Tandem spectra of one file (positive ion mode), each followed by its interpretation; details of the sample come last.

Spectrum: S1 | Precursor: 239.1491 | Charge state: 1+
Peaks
m/z:89.060 ab:1.000 ann:C4H9O2+
m/z:105.034 ab:0.286 ann:C7H5O+
m/z:123.080 ab:0.032
m/z:133.086 ab:0.504 ann:C6H13O3+
m/z:163.076 ab:0.233
m/z:177.112 ab:0.059 ann:C8H17O4+
m/z:195.123 ab:0.317 ann:C8H19O5+
Interpretation: Likely pentaethylene glycol, OCCOCCOCCOCCOCCO or a close isomer (C10H22O6, [M+H]+). Class: Organooxygen compounds. It comes off at 1.4 min.
Candidates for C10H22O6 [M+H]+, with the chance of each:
- pentaethylene glycol, OCCOCCOCCOCCOCCO, p=40%
- not listed, p=60%

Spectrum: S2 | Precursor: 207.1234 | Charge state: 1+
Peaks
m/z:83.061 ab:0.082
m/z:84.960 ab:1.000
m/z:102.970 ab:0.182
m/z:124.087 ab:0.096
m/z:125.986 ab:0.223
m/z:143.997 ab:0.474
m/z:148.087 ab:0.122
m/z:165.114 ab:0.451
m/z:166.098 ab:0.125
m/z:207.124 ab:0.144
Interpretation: Ion formula probably C10H15N4O+. This spectrum alone may not be enough to confirm it. Much of the strong signal is not assigned to this ion. It comes off at 1.4 min.

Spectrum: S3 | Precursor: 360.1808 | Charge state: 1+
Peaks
m/z:90.977 ab:0.045
m/z:105.034 ab:0.441 ann:C7H5O+
m/z:149.060 ab:0.094 ann:C9H9O2+
m/z:158.191 ab:0.033
m/z:163.076 ab:1.000 ann:C10H11O2+
m/z:164.079 ab:0.109
Interpretation: [M+NH4]+ of C20H22O5; best candidate, uncertain: Di(propylene glycol) dibenzoate, CC(COCC(C)OC(=O)c1ccccc1)OC(=O)c1ccccc1. It comes off at 1.4 min.
Candidates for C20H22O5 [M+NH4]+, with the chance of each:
- Di(propylene glycol) dibenzoate, CC(COCC(C)OC(=O)c1ccccc1)OC(=O)c1ccccc1, p=63%
- 2-(2-benzoyloxypropoxy)propyl benzoate, CC(COC(=O)c1ccccc1)OCC(C)OC(=O)c1ccccc1, p=14%
- 2-(1-benzoyloxypropan-2-yloxy)propyl benzoate, CC(COC(=O)c1ccccc1)OC(C)COC(=O)c1ccccc1, p=6%
- 3-(3-benzoyloxypropoxy)propyl benzoate, O=C(OCCCOCCCOC(=O)c1ccccc1)c1ccccc1, p=4%
- not listed, p=13%

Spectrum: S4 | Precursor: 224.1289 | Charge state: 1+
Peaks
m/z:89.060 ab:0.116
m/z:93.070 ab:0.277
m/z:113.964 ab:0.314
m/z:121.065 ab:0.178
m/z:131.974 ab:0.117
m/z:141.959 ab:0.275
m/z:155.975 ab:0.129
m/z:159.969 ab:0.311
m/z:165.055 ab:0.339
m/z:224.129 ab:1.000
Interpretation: Ion formula probably C12H18NO3+. It comes off at 1.4 min.

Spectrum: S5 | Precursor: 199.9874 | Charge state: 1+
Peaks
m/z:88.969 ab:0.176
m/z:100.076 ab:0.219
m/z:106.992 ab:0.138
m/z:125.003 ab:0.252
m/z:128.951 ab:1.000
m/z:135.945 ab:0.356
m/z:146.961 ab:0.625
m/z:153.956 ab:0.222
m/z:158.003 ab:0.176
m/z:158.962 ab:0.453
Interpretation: Likely inorganic or metal-containing ion. It comes off at 1.4 min.

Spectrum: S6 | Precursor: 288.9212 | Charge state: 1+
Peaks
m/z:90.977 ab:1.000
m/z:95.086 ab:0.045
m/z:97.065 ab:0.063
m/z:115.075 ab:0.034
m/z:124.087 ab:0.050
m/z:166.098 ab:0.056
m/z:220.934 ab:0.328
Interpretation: Likely inorganic or metal-containing ion. It comes off at 1.4 min.

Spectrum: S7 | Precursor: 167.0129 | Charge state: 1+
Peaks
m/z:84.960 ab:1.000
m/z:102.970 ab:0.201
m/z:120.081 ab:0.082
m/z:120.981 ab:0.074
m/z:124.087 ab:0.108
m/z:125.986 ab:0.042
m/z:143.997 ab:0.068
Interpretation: Likely inorganic or metal-containing ion. It comes off at 1.4 min.

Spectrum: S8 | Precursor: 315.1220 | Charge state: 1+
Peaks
m/z:105.034 ab:0.167 ann:C7H5O+ benzoyl
m/z:149.060 ab:1.000 ann:C9H9O2+
m/z:150.063 ab:0.105
Interpretation: Likely Diethylene glycol dibenzoate, O=C(OCCOCCOC(=O)c1ccccc1)c1ccccc1 (C18H18O5, [M+H]+). It comes off at 1.4 min.
Candidates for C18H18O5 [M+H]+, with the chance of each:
- Diethylene glycol dibenzoate, O=C(OCCOCCOC(=O)c1ccccc1)c1ccccc1, p=84%
- not listed, p=16%

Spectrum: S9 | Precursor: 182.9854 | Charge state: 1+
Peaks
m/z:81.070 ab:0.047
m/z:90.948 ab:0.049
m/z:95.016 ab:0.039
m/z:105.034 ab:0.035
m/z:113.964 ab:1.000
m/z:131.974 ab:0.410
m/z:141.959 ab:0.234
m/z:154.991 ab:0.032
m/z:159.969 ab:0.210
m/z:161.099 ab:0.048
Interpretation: Likely inorganic or metal-containing ion. It comes off at 1.4 min.

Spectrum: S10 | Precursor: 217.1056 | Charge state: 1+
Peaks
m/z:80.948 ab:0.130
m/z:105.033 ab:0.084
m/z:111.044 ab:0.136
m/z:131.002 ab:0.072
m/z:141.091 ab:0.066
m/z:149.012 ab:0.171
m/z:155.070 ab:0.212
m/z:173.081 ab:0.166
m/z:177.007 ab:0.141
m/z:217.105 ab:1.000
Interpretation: Ion formula probably C9H14N4NaO+. A better scan would help confirm this. It comes off at 1.4 min.

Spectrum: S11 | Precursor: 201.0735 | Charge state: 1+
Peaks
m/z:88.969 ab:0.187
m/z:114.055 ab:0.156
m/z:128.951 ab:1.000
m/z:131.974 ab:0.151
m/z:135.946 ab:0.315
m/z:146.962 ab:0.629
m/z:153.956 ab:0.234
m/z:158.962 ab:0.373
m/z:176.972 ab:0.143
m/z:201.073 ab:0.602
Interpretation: Likely inorganic or metal-containing ion. It comes off at 1.4 min.

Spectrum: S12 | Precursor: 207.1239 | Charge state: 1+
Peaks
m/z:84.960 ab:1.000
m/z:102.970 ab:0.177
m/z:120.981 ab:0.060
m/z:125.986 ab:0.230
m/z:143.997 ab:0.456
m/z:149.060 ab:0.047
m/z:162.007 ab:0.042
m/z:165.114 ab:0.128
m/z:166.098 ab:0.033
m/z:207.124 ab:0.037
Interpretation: Ion formula probably C10H15N4O+. This spectrum alone may not be enough to confirm it. Much of the strong signal is not assigned to this ion. It comes off at 1.5 min.

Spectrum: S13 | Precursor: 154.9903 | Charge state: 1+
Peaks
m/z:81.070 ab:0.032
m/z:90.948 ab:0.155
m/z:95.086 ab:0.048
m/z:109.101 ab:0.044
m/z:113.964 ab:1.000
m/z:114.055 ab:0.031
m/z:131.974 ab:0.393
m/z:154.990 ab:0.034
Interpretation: Likely iron adduct ion: FeC4H7N2O+. It comes off at 1.5 min.

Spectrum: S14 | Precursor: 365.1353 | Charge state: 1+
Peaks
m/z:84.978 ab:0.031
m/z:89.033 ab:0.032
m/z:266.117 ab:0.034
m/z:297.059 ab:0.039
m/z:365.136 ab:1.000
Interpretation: The ion is C20H22NaO5+. Another ion of the same compound would help confirm this. It comes off at 1.5 min.

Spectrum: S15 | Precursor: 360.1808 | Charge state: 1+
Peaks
m/z:105.034 ab:0.388 ann:C7H5O+
m/z:123.081 ab:0.038
m/z:149.060 ab:0.042 ann:C9H9O2+
m/z:163.076 ab:1.000 ann:C10H11O2+
m/z:164.079 ab:0.114
m/z:242.126 ab:0.031
m/z:299.019 ab:0.030
Interpretation: [M+NH4]+ of C20H22O5; best candidate, uncertain: Di(propylene glycol) dibenzoate, CC(COCC(C)OC(=O)c1ccccc1)OC(=O)c1ccccc1. Class: Benzene and substituted derivatives. It comes off at 1.5 min.
Candidates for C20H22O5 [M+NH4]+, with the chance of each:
- Di(propylene glycol) dibenzoate, CC(COCC(C)OC(=O)c1ccccc1)OC(=O)c1ccccc1, p=63%
- 2-(2-benzoyloxypropoxy)propyl benzoate, CC(COC(=O)c1ccccc1)OCC(C)OC(=O)c1ccccc1, p=14%
- 2-(1-benzoyloxypropan-2-yloxy)propyl benzoate, CC(COC(=O)c1ccccc1)OC(C)COC(=O)c1ccccc1, p=6%
- 3-(3-benzoyloxypropoxy)propyl benzoate, O=C(OCCCOCCCOC(=O)c1ccccc1)c1ccccc1, p=4%
- not listed, p=13%

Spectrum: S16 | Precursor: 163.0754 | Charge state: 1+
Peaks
m/z:80.945 ab:0.034
m/z:84.960 ab:0.049
m/z:100.024 ab:0.111
m/z:105.034 ab:1.000 ann:C7H5O+
m/z:106.037 ab:0.085
m/z:116.966 ab:0.096
m/z:118.035 ab:0.032
m/z:139.982 ab:0.237
m/z:140.030 ab:0.048
m/z:163.076 ab:0.301 ann:C10H11O2+ precursor
Interpretation: The ion is C10H11O2+. A better scan would help confirm this. It comes off at 1.5 min.
Candidates, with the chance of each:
- 3-hydroxypropyl benzoate, O=C(OCCCO)c1ccccc1 as [M+H-H2O]+, p=4%
- Benzoylacetone, CC(=O)CC(=O)c1ccccc1 as [M+H]+, p=4%
- Allyl benzoate, C=CCOC(=O)c1ccccc1 as [M+H]+, p=3%
- not listed, p=89%

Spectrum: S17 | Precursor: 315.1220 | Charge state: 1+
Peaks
m/z:105.034 ab:0.192 ann:C7H5O+ benzoyl
m/z:149.060 ab:1.000 ann:C9H9O2+
m/z:150.063 ab:0.102
Interpretation: Likely Diethylene glycol dibenzoate, O=C(OCCOCCOC(=O)c1ccccc1)c1ccccc1 (C18H18O5, [M+H]+). It comes off at 1.5 min.
Candidates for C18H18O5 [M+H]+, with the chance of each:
- Diethylene glycol dibenzoate, O=C(OCCOCCOC(=O)c1ccccc1)c1ccccc1, p=84%
- not listed, p=16%

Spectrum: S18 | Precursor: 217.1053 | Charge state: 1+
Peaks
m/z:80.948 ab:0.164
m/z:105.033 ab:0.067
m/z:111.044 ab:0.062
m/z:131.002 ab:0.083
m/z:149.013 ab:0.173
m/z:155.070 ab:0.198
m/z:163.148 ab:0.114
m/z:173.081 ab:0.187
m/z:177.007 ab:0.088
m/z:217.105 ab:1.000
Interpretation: Ion formula probably C9H14N4NaO+. A better scan would help confirm this. It comes off at 1.5 min.

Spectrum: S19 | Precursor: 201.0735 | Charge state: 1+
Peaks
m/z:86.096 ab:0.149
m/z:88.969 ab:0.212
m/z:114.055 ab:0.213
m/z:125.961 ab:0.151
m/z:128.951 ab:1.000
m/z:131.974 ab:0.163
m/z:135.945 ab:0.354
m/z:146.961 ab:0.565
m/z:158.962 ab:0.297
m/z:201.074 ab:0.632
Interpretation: Likely inorganic or metal-containing ion. It comes off at 1.5 min.

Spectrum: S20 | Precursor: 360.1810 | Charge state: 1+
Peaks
m/z:105.034 ab:0.370 ann:C7H5O+
m/z:149.060 ab:0.112 ann:C9H9O2+
m/z:156.141 ab:0.035
m/z:163.075 ab:1.000 ann:C10H11O2+
m/z:164.079 ab:0.105
m/z:175.071 ab:0.033
Interpretation: [M+NH4]+ of C20H22O5; best candidate, uncertain: Di(propylene glycol) dibenzoate, CC(COCC(C)OC(=O)c1ccccc1)OC(=O)c1ccccc1. Class: Benzene and substituted derivatives. It comes off at 1.6 min.
Candidates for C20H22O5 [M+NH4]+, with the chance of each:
- Di(propylene glycol) dibenzoate, CC(COCC(C)OC(=O)c1ccccc1)OC(=O)c1ccccc1, p=62%
- 2-(2-benzoyloxypropoxy)propyl benzoate, CC(COC(=O)c1ccccc1)OCC(C)OC(=O)c1ccccc1, p=14%
- 2-(1-benzoyloxypropan-2-yloxy)propyl benzoate, CC(COC(=O)c1ccccc1)OC(C)COC(=O)c1ccccc1, p=6%
- 3-(3-benzoyloxypropoxy)propyl benzoate, O=C(OCCCOCCCOC(=O)c1ccccc1)c1ccccc1, p=4%
- not listed, p=14%

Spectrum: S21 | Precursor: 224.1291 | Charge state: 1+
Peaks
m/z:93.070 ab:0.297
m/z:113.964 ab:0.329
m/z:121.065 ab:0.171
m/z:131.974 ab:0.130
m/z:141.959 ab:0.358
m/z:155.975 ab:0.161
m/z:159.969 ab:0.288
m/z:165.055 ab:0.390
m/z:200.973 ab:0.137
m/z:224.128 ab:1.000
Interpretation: Ion formula probably C12H18NO3+. It comes off at 1.6 min.

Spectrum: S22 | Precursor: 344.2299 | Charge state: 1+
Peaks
m/z:89.060 ab:0.340 ann:C4H9O2+
m/z:105.034 ab:0.766 ann:C7H5O+
m/z:106.037 ab:0.077
m/z:133.086 ab:0.241 ann:C6H13O3+
m/z:163.076 ab:1.000 ann:C10H11O2+
m/z:164.079 ab:0.122
m/z:177.113 ab:0.031
m/z:327.200 ab:0.201 ann:C14H31O8+
Interpretation: Likely heptaethylene glycol, OCCOCCOCCOCCOCCOCCOCCO (C14H30O8, [M+NH4]+). Class: Organooxygen compounds. It comes off at 1.6 min.
Candidates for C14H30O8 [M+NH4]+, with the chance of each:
- heptaethylene glycol, OCCOCCOCCOCCOCCOCCOCCO, p=89%
- not listed, p=11%

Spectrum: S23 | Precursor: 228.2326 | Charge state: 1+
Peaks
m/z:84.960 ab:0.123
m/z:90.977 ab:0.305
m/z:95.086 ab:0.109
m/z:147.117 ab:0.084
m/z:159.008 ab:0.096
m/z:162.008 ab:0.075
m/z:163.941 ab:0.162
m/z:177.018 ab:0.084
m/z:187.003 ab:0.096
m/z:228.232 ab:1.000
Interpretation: Ion formula probably C14H30NO+. A better scan would help confirm this. It comes off at 1.6 min.

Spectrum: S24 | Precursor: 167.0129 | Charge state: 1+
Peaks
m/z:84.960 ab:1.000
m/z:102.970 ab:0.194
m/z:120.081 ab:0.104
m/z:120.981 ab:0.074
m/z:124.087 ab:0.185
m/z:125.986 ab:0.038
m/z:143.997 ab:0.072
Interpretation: Likely calcium adduct ion: CaC5H7N2O2+. It comes off at 1.6 min.

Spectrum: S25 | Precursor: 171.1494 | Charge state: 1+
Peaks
m/z:83.086 ab:0.152 ann:C6H11+
m/z:88.953 ab:0.213
m/z:89.071 ab:0.736 ann:C3H9N2O+
m/z:100.112 ab:0.377 ann:C6H14N+
m/z:113.107 ab:0.111 ann:C6H13N2+
m/z:130.061 ab:0.461
m/z:130.966 ab:0.104
m/z:142.147 ab:0.479
m/z:148.977 ab:0.243
m/z:171.149 ab:1.000 ann:C9H19N2O+ precursor
Interpretation: C9H19N2O+; most likely C9H18N2O as [M+H]+. No structure assigned. It comes off at 1.6 min.
Candidates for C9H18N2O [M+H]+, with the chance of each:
- 2-amino-N-cyclohexylpropanamide, CC(N)C(=O)NC1CCCCC1, p=15%
- 1-Cyclohexyl-3-ethylurea, CCNC(=O)NC1CCCCC1, p=12%
- not listed, p=73%

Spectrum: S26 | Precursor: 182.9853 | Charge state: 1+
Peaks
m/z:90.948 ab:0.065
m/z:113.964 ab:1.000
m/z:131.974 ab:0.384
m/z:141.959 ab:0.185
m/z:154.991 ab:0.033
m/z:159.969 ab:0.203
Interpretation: Likely inorganic or metal-containing ion. It comes off at 1.6 min.

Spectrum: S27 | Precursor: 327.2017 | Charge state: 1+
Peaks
m/z:89.060 ab:1.000 ann:C4H9O2+
m/z:98.984 ab:0.116
m/z:121.063 ab:0.055
m/z:123.041 ab:0.034
m/z:133.086 ab:0.648 ann:C6H13O3+
m/z:137.057 ab:0.043
m/z:177.112 ab:0.065 ann:C8H17O4+
m/z:283.174 ab:0.265
m/z:298.070 ab:0.042
m/z:300.087 ab:0.227
Interpretation: Likely heptaethylene glycol, OCCOCCOCCOCCOCCOCCOCCO (C14H30O8, [M+H]+). Class: Organooxygen compounds. It comes off at 1.6 min.
Candidates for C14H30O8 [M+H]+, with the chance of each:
- heptaethylene glycol, OCCOCCOCCOCCOCCOCCOCCO, p=78%
- not listed, p=22%

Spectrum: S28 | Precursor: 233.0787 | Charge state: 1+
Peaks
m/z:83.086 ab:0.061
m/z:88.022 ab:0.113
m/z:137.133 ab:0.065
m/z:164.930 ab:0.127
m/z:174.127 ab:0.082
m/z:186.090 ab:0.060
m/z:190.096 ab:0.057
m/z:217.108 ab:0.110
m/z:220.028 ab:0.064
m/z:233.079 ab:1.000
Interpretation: The ion is C11H14NaO4+. Another ion of the same compound would help confirm this. It comes off at 1.6 min.

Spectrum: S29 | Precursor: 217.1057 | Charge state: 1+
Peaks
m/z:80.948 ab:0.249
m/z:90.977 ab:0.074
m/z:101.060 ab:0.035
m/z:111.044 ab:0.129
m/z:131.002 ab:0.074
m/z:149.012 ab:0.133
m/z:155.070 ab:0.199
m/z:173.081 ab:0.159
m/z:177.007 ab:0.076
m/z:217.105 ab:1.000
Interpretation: Ion formula probably C9H14N4NaO+. A better scan would help confirm this. It comes off at 1.7 min.

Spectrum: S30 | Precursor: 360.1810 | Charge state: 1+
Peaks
m/z:105.034 ab:0.412 ann:C7H5O+
m/z:106.037 ab:0.052
m/z:149.060 ab:0.070 ann:C9H9O2+
m/z:163.076 ab:1.000 ann:C10H11O2+
m/z:164.079 ab:0.134
m/z:225.146 ab:0.031
Interpretation: [M+NH4]+ of C20H22O5; best candidate, uncertain: Di(propylene glycol) dibenzoate, CC(COCC(C)OC(=O)c1ccccc1)OC(=O)c1ccccc1. It comes off at 1.7 min.
Candidates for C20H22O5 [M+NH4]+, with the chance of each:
- Di(propylene glycol) dibenzoate, CC(COCC(C)OC(=O)c1ccccc1)OC(=O)c1ccccc1, p=63%
- 2-(2-benzoyloxypropoxy)propyl benzoate, CC(COC(=O)c1ccccc1)OCC(C)OC(=O)c1ccccc1, p=14%
- 2-(1-benzoyloxypropan-2-yloxy)propyl benzoate, CC(COC(=O)c1ccccc1)OC(C)COC(=O)c1ccccc1, p=6%
- 3-(3-benzoyloxypropoxy)propyl benzoate, O=C(OCCCOCCCOC(=O)c1ccccc1)c1ccccc1, p=4%
- not listed, p=13%

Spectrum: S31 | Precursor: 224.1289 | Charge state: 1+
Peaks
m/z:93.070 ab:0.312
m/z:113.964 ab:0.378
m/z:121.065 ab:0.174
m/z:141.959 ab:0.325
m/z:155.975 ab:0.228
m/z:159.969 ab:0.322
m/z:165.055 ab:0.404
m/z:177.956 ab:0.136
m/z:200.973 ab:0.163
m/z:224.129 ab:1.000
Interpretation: Ion formula probably C12H18NO3+. It comes off at 1.7 min.

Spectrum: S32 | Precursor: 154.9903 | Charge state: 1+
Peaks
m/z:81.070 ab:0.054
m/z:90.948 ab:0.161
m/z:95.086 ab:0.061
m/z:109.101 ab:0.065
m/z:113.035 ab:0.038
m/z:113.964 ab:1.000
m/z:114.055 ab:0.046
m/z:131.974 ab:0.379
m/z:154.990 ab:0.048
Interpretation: Likely iron adduct ion: FeC4H7N2O+. It comes off at 1.7 min.

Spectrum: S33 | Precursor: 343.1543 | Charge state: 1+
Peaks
m/z:89.060 ab:0.235
m/z:105.034 ab:0.689 ann:C7H5O+
m/z:106.037 ab:0.052
m/z:133.086 ab:0.200
m/z:163.076 ab:1.000 ann:C10H11O2+
m/z:164.079 ab:0.133
m/z:327.202 ab:0.105
Interpretation: [M+H]+ of C20H22O5; best candidate, uncertain: Di(propylene glycol) dibenzoate, CC(COCC(C)OC(=O)c1ccccc1)OC(=O)c1ccccc1. It comes off at 1.7 min.
Candidates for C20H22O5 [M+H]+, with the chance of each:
- Di(propylene glycol) dibenzoate, CC(COCC(C)OC(=O)c1ccccc1)OC(=O)c1ccccc1, p=59%
- 2-(2-benzoyloxypropoxy)propyl benzoate, CC(COC(=O)c1ccccc1)OCC(C)OC(=O)c1ccccc1, p=11%
- 3-(3-benzoyloxypropoxy)propyl benzoate, O=C(OCCCOCCCOC(=O)c1ccccc1)c1ccccc1, p=10%
- 2-(1-benzoyloxypropan-2-yloxy)propyl benzoate, CC(COC(=O)c1ccccc1)OC(C)COC(=O)c1ccccc1, p=9%
- not listed, p=11%

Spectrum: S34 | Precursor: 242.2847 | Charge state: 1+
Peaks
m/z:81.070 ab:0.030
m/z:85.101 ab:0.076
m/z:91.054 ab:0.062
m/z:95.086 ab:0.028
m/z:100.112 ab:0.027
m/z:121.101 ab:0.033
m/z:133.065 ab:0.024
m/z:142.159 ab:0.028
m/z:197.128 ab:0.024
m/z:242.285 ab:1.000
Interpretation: The ion is C16H36N+. It comes off at 1.7 min.

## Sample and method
Instrument: Q Exactive
Study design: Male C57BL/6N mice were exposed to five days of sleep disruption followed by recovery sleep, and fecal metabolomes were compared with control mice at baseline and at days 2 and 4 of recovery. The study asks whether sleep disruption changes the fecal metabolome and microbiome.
Method: C18 UHPLC, Q Exactive, positive mode
Run type: blank
Title: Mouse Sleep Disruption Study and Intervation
Tags: Sleep Disruption
